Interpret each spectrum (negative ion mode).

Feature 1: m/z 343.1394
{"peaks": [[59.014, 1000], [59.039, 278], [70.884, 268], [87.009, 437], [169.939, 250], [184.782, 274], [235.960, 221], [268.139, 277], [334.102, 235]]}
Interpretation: Composition C16H23O8-; not identified further. This scan alone may not settle the call. The spectrum may be mixed. tR 830 s. Collision energy 30.

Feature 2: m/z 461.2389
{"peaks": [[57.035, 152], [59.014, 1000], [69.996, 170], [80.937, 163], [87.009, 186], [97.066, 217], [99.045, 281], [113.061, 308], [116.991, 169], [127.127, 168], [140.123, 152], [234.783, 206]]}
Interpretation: Tentative composition C22H37O10-. The spectrum may be mixed. tR 829 s. Collision energy 30.
Assigned peaks: 57.035 = C3H5O- | 59.014 = C2H3O2- | 87.009 = C3H3O3- | 97.066 = C6H9O- | 99.045 = C5H7O2- | 113.061 = C6H9O2-

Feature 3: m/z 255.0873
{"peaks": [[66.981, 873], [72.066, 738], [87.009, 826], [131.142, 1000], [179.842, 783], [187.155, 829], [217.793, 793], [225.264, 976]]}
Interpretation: Composition C12H15O6-; not identified further. This scan alone may not settle the call. The spectrum may be mixed. tR 828 s. Collision energy 30.

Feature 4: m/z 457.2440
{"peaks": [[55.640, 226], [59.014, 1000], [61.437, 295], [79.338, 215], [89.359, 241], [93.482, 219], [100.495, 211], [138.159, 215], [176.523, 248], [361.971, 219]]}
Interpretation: Tentative composition C23H37O9-. This scan alone may not settle the call. Much of the strong signal is not assigned to this ion. The spectrum may be mixed. tR 830 s. Collision energy 30.

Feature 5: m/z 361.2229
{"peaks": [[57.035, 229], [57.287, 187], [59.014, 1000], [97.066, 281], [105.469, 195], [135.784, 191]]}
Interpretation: Composition C18H33O7-; not identified further. The spectrum may be mixed. tR 830 s. Collision energy 30.
Assigned peaks: 57.035 = C3H5O- | 59.014 = C2H3O2- | 97.066 = C6H9O-

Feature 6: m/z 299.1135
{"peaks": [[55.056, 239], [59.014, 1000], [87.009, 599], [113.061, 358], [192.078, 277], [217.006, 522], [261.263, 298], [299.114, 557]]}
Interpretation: Tentative composition C14H19O7-. The spectrum may be mixed. tR 829 s. Collision energy 30.
Assigned peaks: 55.056 = C4H7- | 59.014 = C2H3O2- | 87.009 = C3H3O3- | 113.061 = C6H9O2- | 299.114 = C14H19O7- (precursor)

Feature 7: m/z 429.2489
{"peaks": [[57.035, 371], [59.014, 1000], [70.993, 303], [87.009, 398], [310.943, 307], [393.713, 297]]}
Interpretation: Tentative composition C22H37O8-. This scan alone may not settle the call. The spectrum may be mixed. tR 828 s. Collision energy 30.
Assigned peaks: 57.035 = C3H5O- | 59.014 = C2H3O2- | 87.009 = C3H3O3-

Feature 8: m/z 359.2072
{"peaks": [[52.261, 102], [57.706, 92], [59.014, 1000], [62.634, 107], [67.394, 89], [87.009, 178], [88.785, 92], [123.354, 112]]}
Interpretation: Composition C18H31O7-; not identified further. The spectrum may be mixed. tR 830 s. Collision energy 30.
Assigned peaks: 59.014 = C2H3O2- | 87.009 = C3H3O3-

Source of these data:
Sample origin: Caenorhabditis elegans
Acquired on: Thermo Orbitrap ID-X Tribrid
Study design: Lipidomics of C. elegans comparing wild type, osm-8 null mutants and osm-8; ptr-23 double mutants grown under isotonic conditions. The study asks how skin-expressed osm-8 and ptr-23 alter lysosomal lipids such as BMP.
Medium: NGM plates with OP50, 51 mM NaCl
Time: day 1 adult
Genotype: osm-8(dr170) mutant
Method: negative mode lipidomics, C18
Material: whole worms (day 1 adults)
Data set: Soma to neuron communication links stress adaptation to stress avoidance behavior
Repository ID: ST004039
